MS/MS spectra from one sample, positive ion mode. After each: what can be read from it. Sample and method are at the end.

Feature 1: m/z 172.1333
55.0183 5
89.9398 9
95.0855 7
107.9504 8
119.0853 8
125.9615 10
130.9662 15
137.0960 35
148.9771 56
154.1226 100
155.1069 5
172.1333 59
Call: Neutral losses: H2O to 154.1226, H2O + NH3 to 137.0960. Assigned ions: 154.1226 C9H16NO+, 137.0960 C9H13O+. Tentatively gabapentin, NCC1(CC(=O)O)CCCCC1 or a related isomer (C9H17NO2, [M+H]+). Class: Carboxylic acids and derivatives. tR 0.1 min.
Chance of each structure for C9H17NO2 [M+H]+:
gabapentin, NCC1(CC(=O)O)CCCCC1, p=0.39
not listed, p=0.61

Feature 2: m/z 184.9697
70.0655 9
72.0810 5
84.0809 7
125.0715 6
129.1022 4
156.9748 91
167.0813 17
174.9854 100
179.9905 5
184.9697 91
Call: Neutral losses: CO to 156.9748. tR 0.3 min.

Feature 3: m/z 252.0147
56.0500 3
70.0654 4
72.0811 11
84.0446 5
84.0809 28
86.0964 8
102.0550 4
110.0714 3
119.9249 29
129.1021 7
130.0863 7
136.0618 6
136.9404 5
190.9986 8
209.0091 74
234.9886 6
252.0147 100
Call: Neutral losses: HNCO to 209.0091. tR 0.3 min.

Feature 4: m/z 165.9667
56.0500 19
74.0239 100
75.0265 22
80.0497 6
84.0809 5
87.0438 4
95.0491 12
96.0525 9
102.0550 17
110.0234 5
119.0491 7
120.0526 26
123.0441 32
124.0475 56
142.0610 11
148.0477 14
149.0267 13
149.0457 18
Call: No annotation. tR 0.3 min.

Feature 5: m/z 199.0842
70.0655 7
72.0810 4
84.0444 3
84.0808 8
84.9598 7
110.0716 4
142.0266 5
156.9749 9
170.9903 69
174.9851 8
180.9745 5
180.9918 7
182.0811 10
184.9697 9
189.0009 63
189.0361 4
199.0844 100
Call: Small ions: 84.0808 C5H10N+, 72.0810 C4H10N+, 70.0655 C4H8N+. tR 0.3 min.

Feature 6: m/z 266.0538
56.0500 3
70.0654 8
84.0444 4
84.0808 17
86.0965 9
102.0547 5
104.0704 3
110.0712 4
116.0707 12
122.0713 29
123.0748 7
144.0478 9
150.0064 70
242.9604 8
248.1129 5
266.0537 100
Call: Small ions: 122.0713 C6H8N3+, 116.0707 C5H10NO2+, 84.0808 C5H10N+. Possible markers: 84.0808 (lysine or pipecolate immonium). Tentative formulas, best first: C7H13N3O6P+ 0.19. tR 0.3 min.

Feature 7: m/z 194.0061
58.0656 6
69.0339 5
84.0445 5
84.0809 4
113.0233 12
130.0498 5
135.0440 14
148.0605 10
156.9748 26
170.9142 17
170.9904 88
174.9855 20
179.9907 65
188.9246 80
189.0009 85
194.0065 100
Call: Small ions: 113.0233 C5H5O3+, 69.0339 C4H5O+. tR 0.3 min.

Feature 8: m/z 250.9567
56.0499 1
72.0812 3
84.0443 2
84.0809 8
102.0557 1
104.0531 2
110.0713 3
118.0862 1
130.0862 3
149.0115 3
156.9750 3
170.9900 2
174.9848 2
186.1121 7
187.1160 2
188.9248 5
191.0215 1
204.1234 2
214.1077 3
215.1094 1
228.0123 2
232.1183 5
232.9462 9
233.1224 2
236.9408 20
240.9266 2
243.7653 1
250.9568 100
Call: Neutral losses: H2O to 232.9462, HPO3 to 170.9900. tR 0.3 min.

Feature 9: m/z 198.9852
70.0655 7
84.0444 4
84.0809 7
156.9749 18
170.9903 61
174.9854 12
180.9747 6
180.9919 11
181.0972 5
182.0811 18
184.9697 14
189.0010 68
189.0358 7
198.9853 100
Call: Reads as calcium adduct ion (CaC5H7N2O2S+). tR 0.3 min.

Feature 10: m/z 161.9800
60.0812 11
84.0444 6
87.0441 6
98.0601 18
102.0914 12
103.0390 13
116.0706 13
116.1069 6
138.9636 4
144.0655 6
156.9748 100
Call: No confident match or formula. tR 0.3 min.

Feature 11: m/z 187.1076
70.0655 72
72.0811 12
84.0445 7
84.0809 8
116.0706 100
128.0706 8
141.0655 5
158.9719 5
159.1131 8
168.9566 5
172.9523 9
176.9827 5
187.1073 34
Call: Fragment formulas: 116.0706 C5H10NO2+, 72.0811 C4H10N+, 70.0655 C4H8N+. Likely Alanyl-proline, CC(N)C(=O)N1CCCC1C(=O)O or a close isomer (C8H14N2O3, [M+H]+). tR 0.3 min.
Chance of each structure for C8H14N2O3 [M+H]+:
Alanyl-proline, CC(N)C(=O)N1CCCC1C(=O)O, p=0.76
not listed, p=0.24

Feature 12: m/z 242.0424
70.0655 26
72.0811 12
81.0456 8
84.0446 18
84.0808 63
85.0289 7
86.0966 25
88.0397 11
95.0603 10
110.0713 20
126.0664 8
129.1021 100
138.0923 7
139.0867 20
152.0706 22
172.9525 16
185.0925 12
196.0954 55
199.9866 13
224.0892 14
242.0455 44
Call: Ion formula C8H13KNO5+; adduct and structure open. This ion alone may not settle the call. tR 0.3 min.

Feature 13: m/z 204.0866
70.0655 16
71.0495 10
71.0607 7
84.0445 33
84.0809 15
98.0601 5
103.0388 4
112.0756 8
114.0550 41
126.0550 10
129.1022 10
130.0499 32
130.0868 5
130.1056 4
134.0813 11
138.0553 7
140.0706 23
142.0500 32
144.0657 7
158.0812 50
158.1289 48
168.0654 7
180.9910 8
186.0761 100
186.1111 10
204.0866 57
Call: Neutral losses: H2O to 186.0761, CH2O2 to 158.0812, CH2O2 + H2O to 140.0706. Main product ions: 186.0761 C8H12NO4+, 158.0812 C7H12NO3+. C8H14NO5+; most likely C8H13NO5 as [M+H]+. No structure assigned. tR 0.3 min.

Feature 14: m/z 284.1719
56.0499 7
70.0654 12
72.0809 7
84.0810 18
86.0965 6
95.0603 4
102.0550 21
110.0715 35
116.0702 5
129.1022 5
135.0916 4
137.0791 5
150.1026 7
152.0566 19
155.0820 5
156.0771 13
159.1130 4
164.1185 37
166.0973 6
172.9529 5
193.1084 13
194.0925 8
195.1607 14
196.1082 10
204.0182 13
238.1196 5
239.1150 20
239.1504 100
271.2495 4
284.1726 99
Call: Neutral losses: CH3NO to 239.1504, C2H7N to 239.1150, C3H9NO2 to 193.1084. Fragments: 239.1504 C11H19N4O2+, 164.1185 C9H14N3+, 152.0566 C5H6N5O+, 110.0715 C5H8N3+, 102.0550 C4H8NO2+, 84.0810 C5H10N+. Best ion formula, uncertain: C12H22N5O3+. tR 0.3 min.

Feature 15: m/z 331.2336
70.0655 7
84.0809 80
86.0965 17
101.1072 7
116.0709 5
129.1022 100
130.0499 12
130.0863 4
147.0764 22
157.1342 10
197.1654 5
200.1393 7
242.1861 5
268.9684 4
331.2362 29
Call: Assigned ions: 147.0764 C5H11N2O3+, 129.1022 C6H13N2O+, 84.0809 C5H10N+. Tentatively Lys-Ala-Leu, CC(C)CC(NC(=O)C(C)NC(=O)C(N)CCCCN)C(=O)O or a related isomer (C15H30N4O4, [M+H]+). tR 0.4 min.
Chance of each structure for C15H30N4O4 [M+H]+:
Lys-Ala-Ile, CCC(C)C(NC(=O)C(C)NC(=O)C(N)CCCCN)C(=O)O, p=0.30
Lys-Ala-Leu, CC(C)CC(NC(=O)C(C)NC(=O)C(N)CCCCN)C(=O)O, p=0.12
Lys-Ile-Ala, CCC(C)C(NC(=O)C(N)CCCCN)C(=O)NC(C)C(=O)O, p=0.05
not listed, p=0.53

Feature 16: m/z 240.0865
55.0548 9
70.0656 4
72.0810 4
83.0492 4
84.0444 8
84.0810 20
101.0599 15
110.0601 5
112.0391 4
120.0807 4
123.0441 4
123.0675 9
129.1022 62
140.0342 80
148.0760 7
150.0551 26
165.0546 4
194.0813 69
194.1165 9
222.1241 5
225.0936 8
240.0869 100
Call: Neutral losses: CH2O2 to 194.0813. Peaks explained: 194.0813 C10H12NO3+, 140.0342 C6H6NO3+. C11H14NO5+; most likely C11H13NO5 as [M+H]+. No structure assigned. tR 0.4 min.

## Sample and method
Source: Homo sapiens
Instrument: Q Exactive
This injection: treatment: Rox diet; time: 14 days after diet start; material: feces; clinical group: rheumatoid arthritis
Project: Pilot Data - Human Rheumatoid arthritis
Keywords: blood serum, blood plasma, fecal, human, metabolomics
